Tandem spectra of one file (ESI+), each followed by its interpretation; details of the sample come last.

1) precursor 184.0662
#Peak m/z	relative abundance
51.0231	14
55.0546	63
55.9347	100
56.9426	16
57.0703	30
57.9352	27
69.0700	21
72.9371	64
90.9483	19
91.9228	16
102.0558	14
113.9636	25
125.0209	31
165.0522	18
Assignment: Best ion formula, uncertain: C7H12NaO4+. The selected precursor is its M+1 isotope peak. Observed at 180 s.

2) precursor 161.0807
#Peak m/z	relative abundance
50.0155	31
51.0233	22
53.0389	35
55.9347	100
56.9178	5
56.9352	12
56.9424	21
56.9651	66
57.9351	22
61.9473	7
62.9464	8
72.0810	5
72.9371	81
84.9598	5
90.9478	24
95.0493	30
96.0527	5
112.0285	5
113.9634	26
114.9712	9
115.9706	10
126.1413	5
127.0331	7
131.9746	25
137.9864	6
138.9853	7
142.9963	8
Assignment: Best ion formula, uncertain: C7H13O4+. Much of the strong signal is not assigned to this ion. Observed at 182 s.

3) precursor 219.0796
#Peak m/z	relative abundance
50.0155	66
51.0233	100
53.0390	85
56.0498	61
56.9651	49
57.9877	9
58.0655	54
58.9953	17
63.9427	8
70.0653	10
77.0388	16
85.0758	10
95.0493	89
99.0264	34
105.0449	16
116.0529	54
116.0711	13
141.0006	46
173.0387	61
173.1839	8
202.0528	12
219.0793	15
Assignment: C8H15N2O3S+; most likely C8H14N2O3S as [M+H]+. No structure assigned. This spectrum alone may not be enough to confirm it. Estimated probability 0.70. Observed at 191 s.
Peak assignments: 219.0793: C8H15N2O3S+ (precursor); 202.0528: C8H12NO3S+ (loss of NH3); 173.0387: C6H9N2O2S+ (loss of C2H6O); 141.0006: C6H5O2S+ (loss of C2H10N2O); 116.0711: C5H10NO2+; 116.0529: C5H10NS+; 105.0449: C6H5N2+; 99.0264: C5H7S+; 95.0493: C6H7O+; 85.0758: C4H9N2+; 77.0388: C6H5+; 70.0653: C4H8N+; 58.9953: C2H3S+; 58.0655: C3H8N+; 56.0498: C3H6N+; 53.0390: C4H5+; 51.0233: C4H3+; 50.0155: C4H2+•
Possible structures for C8H14N2O3S [M+H]+ (probability): CC1(C)NC(C(=O)NCC(=O)O)CS1 (in silico), p=0.08; C=CCSCC(N)C(=O)NCC(=O)O (in silico), p=0.03; other, p=0.89

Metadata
Sample origin: Homo sapiens
Instrument: Q Exactive
Sample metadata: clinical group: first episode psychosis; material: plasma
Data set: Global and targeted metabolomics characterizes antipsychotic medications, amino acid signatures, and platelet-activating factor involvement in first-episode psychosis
